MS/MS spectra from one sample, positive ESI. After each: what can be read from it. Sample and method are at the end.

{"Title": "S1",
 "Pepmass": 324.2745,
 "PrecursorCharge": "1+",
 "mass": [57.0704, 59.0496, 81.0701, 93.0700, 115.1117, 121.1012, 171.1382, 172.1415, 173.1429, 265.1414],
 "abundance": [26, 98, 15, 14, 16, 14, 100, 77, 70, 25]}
C16H38NO5+; most likely C16H34O5 as [M+NH4]+. No structure assigned. Class: Organooxygen compounds. A better scan would help confirm this. Confidence 0.87. RT 5.1 min.
Assigned peaks: m/z 57.0704 C4H9+; m/z 59.0496 C3H7O+; m/z 81.0701 C6H9+; m/z 93.0700 C7H9+; m/z 115.1117 C7H15O+; m/z 121.1012 C9H13+; m/z 171.1382 C10H19O2+
Chance of each structure for C16H34O5 [M+NH4]+: CCCCOCC(C)OCC(C)OCC(C)OCC(C)O, p=0.30; 3-[3-[3-(3-butoxypropoxy)propoxy]propoxy]propan-1-ol, CCCCOCCCOCCCOCCCOCCCO, p=0.17; 2-[2-[2-(2-butoxypropoxy)propoxy]propoxy]propan-1-ol, CCCCOC(C)COC(C)COC(C)COC(C)CO, p=0.06; not listed, p=0.47

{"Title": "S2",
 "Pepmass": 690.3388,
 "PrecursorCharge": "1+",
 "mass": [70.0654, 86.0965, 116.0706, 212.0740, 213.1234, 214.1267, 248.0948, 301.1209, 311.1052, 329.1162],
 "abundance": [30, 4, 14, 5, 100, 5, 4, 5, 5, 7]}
C30H52N5O11S+; most likely C30H51N5O11S as [M+H]+. No structure assigned. Confidence 0.89. RT 2.6 min.
Assigned peaks: m/z 70.0654 C4H8N+; m/z 86.0965 C5H12N+; m/z 116.0706 C5H10NO2+; m/z 212.0740 C10H14NO2S+; m/z 213.1234 C10H17N2O3+
Chance of each structure for C30H51N5O11S [M+H]+: CSCCC(NCC(=O)C(O)C(O)C(O)CO)C(=O)NC(C)C(=O)NC(CC(C)C)C(=O)N1CCCC1C(=O)N1CCCC1C(=O)O (in silico), p=0.20; not listed, p=0.80

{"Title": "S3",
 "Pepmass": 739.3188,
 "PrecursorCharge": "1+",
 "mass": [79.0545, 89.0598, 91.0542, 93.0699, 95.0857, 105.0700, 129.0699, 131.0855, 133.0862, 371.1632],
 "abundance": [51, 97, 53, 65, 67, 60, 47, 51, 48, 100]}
Fragments with one fitting formula: 131.0855 C10H11+, 129.0699 C10H9+, 105.0700 C8H9+, 95.0857 C7H11+, 93.0699 C7H9+, 91.0542 C7H7+, 89.0598 C4H9O2+, 79.0545 C6H7+. RT 5.8 min.

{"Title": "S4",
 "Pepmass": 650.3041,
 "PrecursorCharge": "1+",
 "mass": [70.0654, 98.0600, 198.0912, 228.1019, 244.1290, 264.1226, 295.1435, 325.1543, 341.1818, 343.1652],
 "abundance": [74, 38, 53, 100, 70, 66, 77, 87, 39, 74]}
Fragments with one fitting formula: 70.0654 C4H8N+. RT 2.5 min.

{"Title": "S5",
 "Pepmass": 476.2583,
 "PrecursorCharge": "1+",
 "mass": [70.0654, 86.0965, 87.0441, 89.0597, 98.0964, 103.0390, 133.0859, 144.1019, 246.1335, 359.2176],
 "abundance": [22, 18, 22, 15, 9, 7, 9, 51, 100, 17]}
Fragments with one fitting formula: 103.0390 C4H7O3+, 98.0964 C6H12N+, 89.0597 C4H9O2+, 87.0441 C4H7O2+, 86.0965 C5H12N+, 70.0654 C4H8N+. RT 2.5 min.

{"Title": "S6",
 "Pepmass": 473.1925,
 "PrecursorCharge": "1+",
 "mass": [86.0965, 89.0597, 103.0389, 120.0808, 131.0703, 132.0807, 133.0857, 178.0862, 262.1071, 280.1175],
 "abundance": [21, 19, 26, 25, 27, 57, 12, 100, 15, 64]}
Fragments with one fitting formula: 132.0807 C9H10N+, 120.0808 C8H10N+, 103.0389 C4H7O3+, 89.0597 C4H9O2+, 86.0965 C5H12N+. Tentative formulas, best first: C24H29N2O8+ (100% of fragment height). RT 3.3 min.

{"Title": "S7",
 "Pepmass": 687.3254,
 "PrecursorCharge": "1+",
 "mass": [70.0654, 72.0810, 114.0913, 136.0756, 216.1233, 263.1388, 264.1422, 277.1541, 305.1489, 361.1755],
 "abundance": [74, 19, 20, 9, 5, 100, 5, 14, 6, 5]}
Fragments with one fitting formula: 72.0810 C4H10N+, 70.0654 C4H8N+. RT 3.5 min.

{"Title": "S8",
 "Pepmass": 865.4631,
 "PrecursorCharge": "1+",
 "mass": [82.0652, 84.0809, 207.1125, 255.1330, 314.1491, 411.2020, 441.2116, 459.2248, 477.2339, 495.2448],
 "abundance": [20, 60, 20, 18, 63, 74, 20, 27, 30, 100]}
Fragments with one fitting formula: 84.0809 C5H10N+, 82.0652 C5H8N+. RT 2.5 min.

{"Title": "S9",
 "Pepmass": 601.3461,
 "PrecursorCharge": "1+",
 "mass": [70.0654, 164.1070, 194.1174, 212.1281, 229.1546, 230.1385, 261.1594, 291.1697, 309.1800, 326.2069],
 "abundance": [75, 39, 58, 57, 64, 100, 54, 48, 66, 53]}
Fragments with one fitting formula: 70.0654 C4H8N+. RT 2.9 min.

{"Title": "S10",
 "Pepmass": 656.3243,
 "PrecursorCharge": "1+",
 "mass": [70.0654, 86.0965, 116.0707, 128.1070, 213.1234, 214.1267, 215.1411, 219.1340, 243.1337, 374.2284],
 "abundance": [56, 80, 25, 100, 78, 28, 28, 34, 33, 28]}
Tentative composition C28H46N7O11+. The call may need more than this one scan. Confidence 0.51. RT 3.0 min.
Assigned peaks: m/z 70.0654 C4H8N+; m/z 86.0965 C5H12N+; m/z 116.0707 C5H10NO2+; m/z 128.1070 C7H14NO+; m/z 213.1234 C10H17N2O3+; m/z 215.1411 C13H17N3+•; m/z 219.1340 C9H19N2O4+; m/z 243.1337 C11H19N2O4+

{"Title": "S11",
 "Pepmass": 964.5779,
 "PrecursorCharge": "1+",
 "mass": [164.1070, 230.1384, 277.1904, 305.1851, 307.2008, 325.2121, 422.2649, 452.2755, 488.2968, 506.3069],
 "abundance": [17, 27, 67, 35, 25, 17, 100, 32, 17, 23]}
Unknown. RT 2.8 min.

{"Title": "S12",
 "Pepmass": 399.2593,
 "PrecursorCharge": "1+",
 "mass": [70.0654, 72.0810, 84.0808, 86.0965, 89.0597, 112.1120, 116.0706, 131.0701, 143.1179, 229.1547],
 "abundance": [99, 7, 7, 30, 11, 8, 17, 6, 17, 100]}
[M+H]+ of C19H34N4O5; a weak lead is CCC(C)C(NC(=O)C1CCCN1C(=O)C(NC(=O)C(C)N)C(C)C)C(=O)O or something close to it. Confidence 0.52. RT 3.1 min.
Assigned peaks: m/z 70.0654 C4H8N+; m/z 72.0810 C4H10N+; m/z 84.0808 C5H10N+; m/z 86.0965 C5H12N+; m/z 112.1120 C7H14N+; m/z 116.0706 C5H10NO2+; m/z 131.0701 C6H11O3+; m/z 143.1179 C7H15N2O+; m/z 229.1547 C11H21N2O3+
Chance of each structure for C19H34N4O5 [M+H]+: CCC(C)C(NC(=O)C1CCCN1C(=O)C(NC(=O)C(C)N)C(C)C)C(=O)O, p=0.23; CC(C)CC(NC(=O)C1CCCN1C(=O)C(NC(=O)C(C)N)C(C)C)C(=O)O (in silico), p=0.03; not listed, p=0.74

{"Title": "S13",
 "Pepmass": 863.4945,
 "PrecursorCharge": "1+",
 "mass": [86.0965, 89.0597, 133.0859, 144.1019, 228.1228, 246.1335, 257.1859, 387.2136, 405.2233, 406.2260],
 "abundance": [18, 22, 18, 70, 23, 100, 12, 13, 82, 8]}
Fragments with one fitting formula: 89.0597 C4H9O2+, 86.0965 C5H12N+. RT 2.8 min.

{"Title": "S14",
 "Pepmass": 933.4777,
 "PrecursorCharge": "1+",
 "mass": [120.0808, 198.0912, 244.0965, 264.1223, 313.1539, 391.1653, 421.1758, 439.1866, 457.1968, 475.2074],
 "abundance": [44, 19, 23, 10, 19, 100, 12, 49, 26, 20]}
Tentative composition C50H66N6NaO10+. This ion alone may not settle the call. Confidence 0.50. RT 2.8 min.
Assigned peaks: m/z 120.0808 C8H10N+; m/z 198.0912 C13H12NO+; m/z 244.0965 C14H14NO3+

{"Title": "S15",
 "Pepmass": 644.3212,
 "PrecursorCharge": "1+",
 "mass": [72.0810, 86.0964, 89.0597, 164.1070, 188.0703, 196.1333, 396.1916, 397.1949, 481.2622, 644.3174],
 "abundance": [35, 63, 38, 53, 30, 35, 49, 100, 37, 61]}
Fragments with one fitting formula: 89.0597 C4H9O2+, 86.0964 C5H12N+, 72.0810 C4H10N+. RT 2.6 min.

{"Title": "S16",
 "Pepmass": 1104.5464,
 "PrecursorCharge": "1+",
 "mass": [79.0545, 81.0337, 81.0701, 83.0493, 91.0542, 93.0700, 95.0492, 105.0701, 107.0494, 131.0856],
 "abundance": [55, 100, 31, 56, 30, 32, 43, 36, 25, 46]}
[M+Na]+ of C58H83NO18, probably Phenelfamycin C, CC=CC=CC1OC(O)(C(COC2CC(OC)C(OC3CC(OC)C(O)C(C)O3)C(C)O2)C(=O)NCC=CC=C(C)C(OC)C(C)C2CC(O)C(C=CC=CC=CC(=O)O)O2)C(OC(=O)Cc2ccccc2)C(O)C1(C)C. Confidence 0.71. RT 4.4 min.
Assigned peaks: m/z 79.0545 C6H7+ (piece *c1ccccc1); m/z 81.0337 C5H5O+; m/z 81.0701 C6H9+; m/z 83.0493 C5H7O+; m/z 91.0542 C7H7+ benzyl/tropylium; m/z 93.0700 C7H9+ (piece *Cc1ccccc1); m/z 95.0492 C6H7O+; m/z 105.0701 C8H9+; m/z 107.0494 C7H7O+; m/z 131.0856 C10H11+
Chance of each structure for C58H83NO18 [M+Na]+: Phenelfamycin C, CC=CC=CC1OC(O)(C(COC2CC(OC)C(OC3CC(OC)C(O)C(C)O3)C(C)O2)C(=O)NCC=CC=C(C)C(OC)C(C)C2CC(O)C(C=CC=CC=CC(=O)O)O2)C(OC(=O)Cc2ccccc2)C(O)C1(C)C, p=0.71; not listed, p=0.29

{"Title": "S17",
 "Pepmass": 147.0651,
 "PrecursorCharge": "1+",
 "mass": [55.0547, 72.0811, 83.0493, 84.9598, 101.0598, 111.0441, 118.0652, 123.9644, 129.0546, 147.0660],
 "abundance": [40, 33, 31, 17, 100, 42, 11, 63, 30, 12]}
[M+H]+ of C6H10O4; best candidate, uncertain: adipic acid, O=C(O)CCCCC(=O)O. Confidence 0.69. RT 5.9 min.
Assigned peaks: m/z 55.0547 C4H7+ (loss of C2H4O4); m/z 83.0493 C5H7O+ (loss of CH2O2 + H2O); m/z 101.0598 C5H9O2+ (loss of CH2O2); m/z 111.0441 C6H7O2+ (loss of 2 H2O); m/z 129.0546 C6H9O3+ (loss of H2O); m/z 147.0660 precursor
Chance of each structure for C6H10O4 [M+H]+: adipic acid, O=C(O)CCCCC(=O)O, p=0.69; 2-Methylglutaric acid, CC(CCC(=O)O)C(=O)O, p=0.03; not listed, p=0.28

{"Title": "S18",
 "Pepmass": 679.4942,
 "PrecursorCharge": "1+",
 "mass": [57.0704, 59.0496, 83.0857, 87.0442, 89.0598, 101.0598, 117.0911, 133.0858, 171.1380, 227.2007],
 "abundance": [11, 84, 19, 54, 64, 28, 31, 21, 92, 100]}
Tentative composition C36H71O11+. Confidence 0.72. RT 8.6 min.
Assigned peaks: m/z 57.0704 C4H9+; m/z 59.0496 C3H7O+; m/z 83.0857 C6H11+; m/z 87.0442 C4H7O2+; m/z 89.0598 C4H9O2+; m/z 101.0598 C5H9O2+; m/z 117.0911 C6H13O2+; m/z 171.1380 C10H19O2+; m/z 227.2007 C14H27O2+
Chance of each structure for C36H70O11 [M+H]+: CCCCCCCCCCCC(=O)OCCOCCOCCOCCOCCOCCOCCOCCOC(=O)C(CC)CCCC, p=0.11; CCCCCCCCCCCC(=O)OCCOCCOCCOCCOCCOCCOCCOCCOC(=O)CCCCCCC, p=0.04; not listed, p=0.85

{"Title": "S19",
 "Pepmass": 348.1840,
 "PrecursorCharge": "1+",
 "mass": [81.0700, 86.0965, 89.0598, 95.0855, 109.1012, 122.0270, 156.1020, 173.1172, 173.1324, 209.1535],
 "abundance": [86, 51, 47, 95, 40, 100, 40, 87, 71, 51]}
Tentative composition C16H30NO5S+. Confidence 0.78. RT 3.3 min.
Assigned peaks: m/z 81.0700 C6H9+; m/z 86.0965 C5H12N+; m/z 89.0598 C4H9O2+; m/z 95.0855 C7H11+; m/z 109.1012 C8H13+; m/z 122.0270 C3H8NO2S+; m/z 156.1020 C8H14NO2+; m/z 173.1172 C9H17O3+; m/z 173.1324 C13H17+; m/z 209.1535 C13H21O2+

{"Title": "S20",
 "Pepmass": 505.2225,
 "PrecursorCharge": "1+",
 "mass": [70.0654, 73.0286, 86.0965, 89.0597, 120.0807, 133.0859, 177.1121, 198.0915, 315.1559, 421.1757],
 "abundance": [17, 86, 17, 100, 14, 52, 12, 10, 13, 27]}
Fragments with one fitting formula: 120.0807 C8H10N+, 89.0597 C4H9O2+, 86.0965 C5H12N+, 73.0286 C3H5O2+, 70.0654 C4H8N+. RT 3.0 min.

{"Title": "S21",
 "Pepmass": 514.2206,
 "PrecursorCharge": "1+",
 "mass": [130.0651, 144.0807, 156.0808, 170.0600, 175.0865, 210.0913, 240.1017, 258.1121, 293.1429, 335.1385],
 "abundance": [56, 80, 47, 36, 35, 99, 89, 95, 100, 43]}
C26H32N3O8+; most likely C26H31N3O8 as [M+H]+. No structure assigned. Class: Carboxylic acids and derivatives. Confidence 0.98. RT 2.9 min.
Assigned peaks: m/z 130.0651 C9H8N+; m/z 144.0807 C10H10N+; m/z 156.0808 C11H10N+; m/z 170.0600 C11H8NO+; m/z 175.0865 C10H11N2O+; m/z 210.0913 C14H12NO+; m/z 240.1017 C15H14NO2+; m/z 258.1121 C15H16NO3+; m/z 335.1385 C20H19N2O3+

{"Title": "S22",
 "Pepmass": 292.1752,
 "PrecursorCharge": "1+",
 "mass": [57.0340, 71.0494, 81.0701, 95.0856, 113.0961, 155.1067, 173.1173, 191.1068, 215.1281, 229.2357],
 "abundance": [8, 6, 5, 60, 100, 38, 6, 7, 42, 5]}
Tentative formulas, best first: C13H26NO6+ (78% of fragment height). If C13H26NO6+: peaks explained: 215.1281 C11H19O4+, 191.1068 C12H15O2+, 173.1173 C9H17O3+, 155.1067 C9H15O2+, 113.0961 C7H13O+, 95.0856 C7H11+, 81.0701 C6H9+, 71.0494 C4H7O+, 57.0340 C3H5O+. RT 4.6 min.

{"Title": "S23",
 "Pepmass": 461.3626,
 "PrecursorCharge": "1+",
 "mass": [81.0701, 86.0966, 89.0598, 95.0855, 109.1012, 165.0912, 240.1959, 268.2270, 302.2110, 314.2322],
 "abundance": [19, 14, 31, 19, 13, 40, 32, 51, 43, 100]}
Fragments with one fitting formula: 109.1012 C8H13+, 95.0855 C7H11+, 89.0598 C4H9O2+, 86.0966 C5H12N+, 81.0701 C6H9+. RT 5.9 min.

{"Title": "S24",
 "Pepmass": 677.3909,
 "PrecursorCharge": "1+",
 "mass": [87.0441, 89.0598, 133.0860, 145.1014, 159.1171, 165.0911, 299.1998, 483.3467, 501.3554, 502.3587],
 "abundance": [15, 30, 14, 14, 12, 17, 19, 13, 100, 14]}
Fragments with one fitting formula: 159.1171 C12H15+, 145.1014 C11H13+, 89.0598 C4H9O2+, 87.0441 C4H7O2+. Tentative formulas, best first: C37H57O11+ (95% of fragment height). RT 5.8 min.

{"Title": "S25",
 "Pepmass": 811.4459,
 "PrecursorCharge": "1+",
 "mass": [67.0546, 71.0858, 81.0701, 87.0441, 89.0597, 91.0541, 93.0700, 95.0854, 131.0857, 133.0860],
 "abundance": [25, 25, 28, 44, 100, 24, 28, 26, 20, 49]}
Fragments with one fitting formula: 131.0857 C10H11+, 95.0854 C7H11+, 93.0700 C7H9+, 91.0541 C7H7+, 89.0597 C4H9O2+, 87.0441 C4H7O2+, 81.0701 C6H9+, 71.0858 C5H11+, 67.0546 C5H7+. RT 7.5 min.

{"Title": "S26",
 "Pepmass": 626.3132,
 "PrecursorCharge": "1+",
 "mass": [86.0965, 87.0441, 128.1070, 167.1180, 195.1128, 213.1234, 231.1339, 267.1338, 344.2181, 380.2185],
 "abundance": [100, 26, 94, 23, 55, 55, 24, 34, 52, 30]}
Fragments with one fitting formula: 87.0441 C4H7O2+, 86.0965 C5H12N+. RT 3.0 min.

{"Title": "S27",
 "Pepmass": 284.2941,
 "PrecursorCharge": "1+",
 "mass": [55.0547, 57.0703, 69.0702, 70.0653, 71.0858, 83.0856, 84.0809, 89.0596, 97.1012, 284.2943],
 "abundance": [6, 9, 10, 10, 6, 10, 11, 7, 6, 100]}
C18H38NO+; most likely C18H37NO as [M+H]+. No structure assigned. Confidence 0.88. RT 9.0 min.
Assigned peaks: m/z 55.0547 C4H7+; m/z 57.0703 C4H9+; m/z 69.0702 C5H9+; m/z 70.0653 C4H8N+; m/z 71.0858 C5H11+; m/z 83.0856 C6H11+; m/z 84.0809 C5H10N+; m/z 97.1012 C7H13+; m/z 284.2943 precursor
Chance of each structure for C18H37NO [M+H]+: N-octadecylidenehydroxylamine, CCCCCCCCCCCCCCCCCC=NO, p=0.18; not listed, p=0.82

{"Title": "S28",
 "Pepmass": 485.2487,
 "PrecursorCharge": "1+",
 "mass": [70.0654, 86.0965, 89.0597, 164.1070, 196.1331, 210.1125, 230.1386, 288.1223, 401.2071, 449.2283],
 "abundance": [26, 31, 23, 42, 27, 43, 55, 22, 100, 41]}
Losses from the precursor: 2 H2O to 449.2283. Tentative formulas, best first: C23H37N2O9+ (92% of fragment height). The first would be C23H36N2O9 as [M+H]+. If C23H37N2O9+: assigned ions: 449.2283 C23H33N2O7+, 401.2071 C22H29N2O5+, 230.1386 C11H20NO4+, 210.1125 C11H16NO3+, 196.1331 C11H18NO2+, 164.1070 C10H14NO+, 89.0597 C4H9O2+, 86.0965 C5H12N+, 70.0654 C4H8N+. RT 3.1 min.

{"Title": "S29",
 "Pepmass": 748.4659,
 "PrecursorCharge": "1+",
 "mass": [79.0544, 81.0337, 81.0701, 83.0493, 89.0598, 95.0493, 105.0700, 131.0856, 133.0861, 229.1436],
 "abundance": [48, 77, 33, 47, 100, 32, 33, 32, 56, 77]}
C34H70NO16+; most likely C34H66O16 as [M+NH4]+. No structure assigned. A better scan would help confirm this. Confidence 0.85. RT 4.5 min.
Assigned peaks: m/z 79.0544 C6H7+; m/z 81.0337 C5H5O+; m/z 81.0701 C6H9+; m/z 83.0493 C5H7O+; m/z 89.0598 C4H9O2+; m/z 95.0493 C6H7O+; m/z 105.0700 C8H9+; m/z 131.0856 C10H11+; m/z 229.1436 C12H21O4+
Chance of each structure for C34H66O16 [M+NH4]+: O=C(O)CCCCCCCCC(=O)OCCOCCOCCOCCOCCOCCOCCOCCOCCOCCOCCOCCO (in silico), p=0.07; O=C(CCCCCCCCC(=O)OCCOCCOCCOCCOCCOCCO)OCCOCCOCCOCCOCCOCCO (in silico), p=0.03; not listed, p=0.90

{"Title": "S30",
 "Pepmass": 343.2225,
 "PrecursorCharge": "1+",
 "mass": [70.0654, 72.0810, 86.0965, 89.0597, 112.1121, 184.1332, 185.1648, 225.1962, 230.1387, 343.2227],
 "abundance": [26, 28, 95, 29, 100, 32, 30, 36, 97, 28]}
C17H31N2O5+; most likely C17H30N2O5 as [M+H]+. No structure assigned. Class: Carboxylic acids and derivatives. Confidence 0.75. RT 3.0 min.
Assigned peaks: m/z 70.0654 C4H8N+; m/z 72.0810 C4H10N+; m/z 86.0965 C5H12N+; m/z 112.1121 C7H14N+; m/z 184.1332 C10H18NO2+; m/z 185.1648 C10H21N2O+; m/z 225.1962 C13H25N2O+; m/z 230.1387 C11H20NO4+; m/z 343.2227 precursor

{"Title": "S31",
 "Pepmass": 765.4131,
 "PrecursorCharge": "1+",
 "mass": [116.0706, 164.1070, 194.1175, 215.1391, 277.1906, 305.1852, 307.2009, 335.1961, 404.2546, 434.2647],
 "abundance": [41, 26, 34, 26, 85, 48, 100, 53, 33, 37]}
Fragments with one fitting formula: 116.0706 C5H10NO2+. RT 3.0 min.

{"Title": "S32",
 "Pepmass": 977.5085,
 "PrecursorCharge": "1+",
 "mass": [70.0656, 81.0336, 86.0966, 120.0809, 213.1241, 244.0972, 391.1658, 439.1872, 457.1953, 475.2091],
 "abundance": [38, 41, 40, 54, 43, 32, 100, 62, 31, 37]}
Fragments with one fitting formula: 120.0809 C8H10N+, 86.0966 C5H12N+, 81.0336 C5H5O+, 70.0656 C4H8N+. RT 2.9 min.

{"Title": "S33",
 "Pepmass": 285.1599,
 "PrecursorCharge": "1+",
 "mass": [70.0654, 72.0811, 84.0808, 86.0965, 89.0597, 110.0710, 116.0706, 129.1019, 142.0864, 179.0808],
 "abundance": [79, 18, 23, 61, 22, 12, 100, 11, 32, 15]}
Composition C17H21N2O2+; not identified further. A better scan would help confirm this. Confidence 0.95. RT 2.8 min.
Assigned peaks: m/z 70.0654 C4H8N+; m/z 72.0811 C4H10N+; m/z 84.0808 C5H10N+; m/z 86.0965 C5H12N+; m/z 116.0706 C5H10NO2+; m/z 129.1019 C6H13N2O+; m/z 142.0864 C7H12NO2+; m/z 179.0808 C9H11N2O2+

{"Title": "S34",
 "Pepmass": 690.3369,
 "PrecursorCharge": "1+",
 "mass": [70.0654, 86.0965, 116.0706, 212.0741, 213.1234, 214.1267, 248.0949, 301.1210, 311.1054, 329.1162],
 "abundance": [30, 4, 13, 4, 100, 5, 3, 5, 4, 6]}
C30H52N5O11S+; most likely C30H51N5O11S as [M+H]+. No structure assigned. Confidence 0.89. RT 3.2 min.
Assigned peaks: m/z 70.0654 C4H8N+; m/z 86.0965 C5H12N+; m/z 116.0706 C5H10NO2+; m/z 213.1234 C10H17N2O3+
Chance of each structure for C30H51N5O11S [M+H]+: CSCCC(NCC(=O)C(O)C(O)C(O)CO)C(=O)NC(C)C(=O)NC(CC(C)C)C(=O)N1CCCC1C(=O)N1CCCC1C(=O)O (in silico), p=0.20; not listed, p=0.80

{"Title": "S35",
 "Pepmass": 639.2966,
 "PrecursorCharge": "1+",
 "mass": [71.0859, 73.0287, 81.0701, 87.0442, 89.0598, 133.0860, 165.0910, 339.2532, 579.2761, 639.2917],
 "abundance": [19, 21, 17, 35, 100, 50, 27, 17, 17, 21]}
Losses from the precursor: C2H4O2 to 579.2761. Fragments with one fitting formula: 89.0598 C4H9O2+, 87.0442 C4H7O2+, 81.0701 C6H9+, 73.0287 C3H5O2+, 71.0859 C5H11+. Tentative formulas, best first: C27H47N2O15+ (100% of fragment height); C39H43O8+ (96% of fragment height). RT 6.0 min.

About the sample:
Organism: Homo sapiens
Acquired on: Q Exactive
Study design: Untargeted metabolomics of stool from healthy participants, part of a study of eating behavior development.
This injection: clinical group: healthy; extract: ethanol-water (9:1); material: stool; method: C18 RP-UHPLC, Q Exactive, positive mode
Title: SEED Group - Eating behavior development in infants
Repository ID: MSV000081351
